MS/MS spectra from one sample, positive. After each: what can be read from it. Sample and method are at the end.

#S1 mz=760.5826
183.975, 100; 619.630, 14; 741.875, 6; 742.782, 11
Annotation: Best ion formula, uncertain: C42H83NO8P+. This scan alone may not settle the call. Some main peaks are unassigned, so the spectrum may be mixed. Retention 64.7 min.

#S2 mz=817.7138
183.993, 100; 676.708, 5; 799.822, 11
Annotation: Best ion formula, uncertain: C47H98N2O6P+. This scan alone may not settle the call. Retention 65.4 min.

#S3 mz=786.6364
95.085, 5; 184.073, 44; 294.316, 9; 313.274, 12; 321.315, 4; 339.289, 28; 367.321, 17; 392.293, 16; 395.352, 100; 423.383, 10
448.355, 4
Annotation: Tentatively the lipid PE O-40:2 (C45H88NO7P, [M+H]+). Confidence 0.61. Retention 65.2 min.

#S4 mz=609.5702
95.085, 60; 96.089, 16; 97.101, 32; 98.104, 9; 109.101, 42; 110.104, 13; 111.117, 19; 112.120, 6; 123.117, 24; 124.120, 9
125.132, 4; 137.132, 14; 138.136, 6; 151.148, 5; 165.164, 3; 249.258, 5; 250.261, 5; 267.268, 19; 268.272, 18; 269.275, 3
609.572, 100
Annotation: Low-mass fragments fit 123.117 C9H15+, 111.117 C8H15+, 109.101 C8H13+, 97.101 C7H13+, 95.085 C7H11+. Formula candidates: C41H73N2O+ (63% of fragment height). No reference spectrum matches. Retention 65.2 min.

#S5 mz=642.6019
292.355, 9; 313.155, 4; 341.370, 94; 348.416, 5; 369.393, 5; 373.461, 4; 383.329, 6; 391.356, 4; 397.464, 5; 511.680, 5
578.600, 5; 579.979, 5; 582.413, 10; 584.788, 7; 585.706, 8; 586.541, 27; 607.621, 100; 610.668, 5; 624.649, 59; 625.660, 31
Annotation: Losses from the precursor: C4H8 to 586.541. Best ion formula, uncertain: C39H80NO5+. Retention 65.1 min.

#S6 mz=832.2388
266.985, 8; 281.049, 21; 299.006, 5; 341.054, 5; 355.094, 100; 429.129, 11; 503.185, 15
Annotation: Reads as siloxane background ion. This scan alone may not settle the call. Confidence 0.93. Retention 65.1 min.

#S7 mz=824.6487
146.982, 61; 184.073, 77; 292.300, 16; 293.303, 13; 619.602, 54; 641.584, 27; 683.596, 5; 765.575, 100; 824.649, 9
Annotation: Losses from the precursor: C3H9N to 765.575. Best ion formula, uncertain: C46H92NNaO7P+. Class: Glycerophospholipids. Confidence 0.64. Retention 65.0 min.

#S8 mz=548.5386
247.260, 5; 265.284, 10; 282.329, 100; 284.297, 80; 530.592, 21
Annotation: Best ion formula, uncertain: C36H70NO2+. This scan alone may not settle the call. Retention 64.5 min.

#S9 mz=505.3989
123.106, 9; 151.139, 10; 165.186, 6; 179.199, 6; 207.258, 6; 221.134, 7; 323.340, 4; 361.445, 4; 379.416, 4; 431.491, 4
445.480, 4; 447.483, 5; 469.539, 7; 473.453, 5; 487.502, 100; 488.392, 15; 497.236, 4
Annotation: Best ion formula, uncertain: C30H53N2O4+. This scan alone may not settle the call. Retention 65.0 min.

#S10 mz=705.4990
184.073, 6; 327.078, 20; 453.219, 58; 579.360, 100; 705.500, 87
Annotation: Best ion formula, uncertain: C42H70N2NaO3S+. This scan alone may not settle the call. Confidence 0.70. Retention 64.7 min.

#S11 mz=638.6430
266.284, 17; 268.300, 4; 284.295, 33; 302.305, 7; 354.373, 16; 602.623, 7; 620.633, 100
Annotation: Losses from the precursor: H2O to 620.633. Probably Cer 41:0;O2, C41H83NO3, as [M+H]+. Confidence 0.82. Retention 65.3 min.

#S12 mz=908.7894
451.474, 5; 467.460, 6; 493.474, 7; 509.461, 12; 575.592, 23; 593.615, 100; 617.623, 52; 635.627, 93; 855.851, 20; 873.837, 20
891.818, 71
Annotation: Best ion formula, uncertain: C55H106NO8+. This scan alone may not settle the call. Retention 65.4 min.

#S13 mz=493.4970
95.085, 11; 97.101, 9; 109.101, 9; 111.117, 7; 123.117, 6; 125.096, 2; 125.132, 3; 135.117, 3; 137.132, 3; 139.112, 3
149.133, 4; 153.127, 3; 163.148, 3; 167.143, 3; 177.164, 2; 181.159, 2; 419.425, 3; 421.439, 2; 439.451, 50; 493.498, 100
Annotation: Best ion formula, uncertain: C33H65O2+. This scan alone may not settle the call. Confidence 0.72. Retention 64.8 min.

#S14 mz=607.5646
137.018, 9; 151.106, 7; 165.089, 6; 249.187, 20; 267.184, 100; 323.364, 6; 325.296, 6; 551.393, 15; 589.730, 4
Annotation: Composition C39H75O4+; not identified further. This scan alone may not settle the call. Retention 65.1 min.

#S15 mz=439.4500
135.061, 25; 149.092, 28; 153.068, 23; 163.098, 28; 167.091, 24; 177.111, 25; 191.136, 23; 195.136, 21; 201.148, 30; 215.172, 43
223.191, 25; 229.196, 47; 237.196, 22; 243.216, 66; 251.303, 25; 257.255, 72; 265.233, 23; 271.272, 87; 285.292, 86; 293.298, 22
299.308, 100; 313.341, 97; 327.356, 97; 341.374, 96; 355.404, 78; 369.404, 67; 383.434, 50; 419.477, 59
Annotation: Composition C29H59O2+; not identified further. This scan alone may not settle the call. Some main peaks are unassigned, so the spectrum may be mixed. Retention 64.8 min.

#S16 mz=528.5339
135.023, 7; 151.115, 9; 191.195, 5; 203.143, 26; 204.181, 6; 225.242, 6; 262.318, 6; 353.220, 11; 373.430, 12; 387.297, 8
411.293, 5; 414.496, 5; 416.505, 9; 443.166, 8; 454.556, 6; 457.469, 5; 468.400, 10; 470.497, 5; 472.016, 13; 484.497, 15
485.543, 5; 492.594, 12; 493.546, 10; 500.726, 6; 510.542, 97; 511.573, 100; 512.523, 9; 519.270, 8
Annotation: Best ion formula, uncertain: C33H70NO3+. This scan alone may not settle the call. Some main peaks are unassigned, so the spectrum may be mixed. Retention 64.8 min.

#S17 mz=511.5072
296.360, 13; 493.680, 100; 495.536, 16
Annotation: Composition C33H67O3+; not identified further. This scan alone may not settle the call. Retention 64.9 min.

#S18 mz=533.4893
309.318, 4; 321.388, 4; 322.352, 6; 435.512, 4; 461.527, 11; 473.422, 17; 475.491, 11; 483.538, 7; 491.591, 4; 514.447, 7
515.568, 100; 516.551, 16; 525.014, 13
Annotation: Best ion formula, uncertain: C33H66NaO3+. Another ion of the same compound would help confirm this. Retention 64.8 min.

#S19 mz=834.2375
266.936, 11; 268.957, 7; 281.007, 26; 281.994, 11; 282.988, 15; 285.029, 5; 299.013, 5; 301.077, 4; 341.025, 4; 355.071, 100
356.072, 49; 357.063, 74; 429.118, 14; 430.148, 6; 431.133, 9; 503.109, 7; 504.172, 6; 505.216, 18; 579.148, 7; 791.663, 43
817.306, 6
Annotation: Reads as siloxane background ion. This scan alone may not settle the call. Confidence 0.93. Retention 65.1 min.

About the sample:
Organism or sample type: Homo sapiens
Acquired on: LTQ Orbitrap Velos
Time: 18 hours
Material: Calu-3 2B4 cells
Method: lipidomics, positive mode
Treatment: MERS-CoV delta4b mutant infection
Dataset: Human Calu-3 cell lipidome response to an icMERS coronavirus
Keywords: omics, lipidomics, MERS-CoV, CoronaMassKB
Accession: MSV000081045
